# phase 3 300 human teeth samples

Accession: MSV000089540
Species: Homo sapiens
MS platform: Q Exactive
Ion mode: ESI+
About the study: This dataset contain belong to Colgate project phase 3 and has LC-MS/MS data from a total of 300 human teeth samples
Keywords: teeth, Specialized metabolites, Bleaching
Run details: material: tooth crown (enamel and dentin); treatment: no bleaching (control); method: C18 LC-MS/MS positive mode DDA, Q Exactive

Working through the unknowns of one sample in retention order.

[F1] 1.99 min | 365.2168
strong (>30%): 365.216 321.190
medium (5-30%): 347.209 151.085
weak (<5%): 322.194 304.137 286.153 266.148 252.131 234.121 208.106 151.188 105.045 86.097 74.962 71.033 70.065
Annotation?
Likely formula C16H30N4O4 ([M+Na]+, ion C16H30N4NaO4+). Class: Carboxylic acids and derivatives. Estimated probability 0.78.
Assigned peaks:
  70.065 C4H8N+
  86.097 C5H12N+
  151.085 C6H12N2NaO+
  208.106 C8H15N3NaO2+
  234.121 C10H17N3NaO2+
  266.148 C11H21N3NaO3+
  321.190 C14H26N4NaO3+
  365.216 C16H30N4NaO4+ precursor

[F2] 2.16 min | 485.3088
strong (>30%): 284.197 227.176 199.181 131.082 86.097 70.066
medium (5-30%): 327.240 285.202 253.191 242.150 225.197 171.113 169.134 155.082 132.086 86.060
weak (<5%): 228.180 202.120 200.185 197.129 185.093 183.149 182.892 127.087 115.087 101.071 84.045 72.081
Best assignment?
Best ion formula, uncertain: C22H41N6O6+. Class: Carboxylic acids and derivatives. Estimated probability 0.59.
Assigned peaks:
  70.066 C4H8N+
  86.060 C4H8NO+
  86.097 C5H12N+
  127.087 C6H11N2O+
  131.082 C5H11N2O2+
  155.082 C7H11N2O2+
  169.134 C9H17N2O+
  171.113 C8H15N2O2+
  185.093 C8H13N2O3+
  199.181 C11H23N2O+
  202.120 C8H16N3O3+
  225.197 C13H25N2O+
  227.176 C12H23N2O2+
  242.150 C11H20N3O3+
  253.191 C14H25N2O2+
  284.197 C14H26N3O3+
  327.240 C16H31N4O3+

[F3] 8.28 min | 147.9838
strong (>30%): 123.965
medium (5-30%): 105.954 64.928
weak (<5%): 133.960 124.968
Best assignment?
Reads as inorganic or metal-containing ion. Estimated probability 0.80.

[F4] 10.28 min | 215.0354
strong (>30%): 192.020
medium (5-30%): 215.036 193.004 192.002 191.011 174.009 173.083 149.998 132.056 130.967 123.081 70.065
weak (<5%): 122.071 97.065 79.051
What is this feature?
Probably not a sample metabolite as such: iron adduct ion, FeC6H13N3O2+. Estimated probability 0.56.
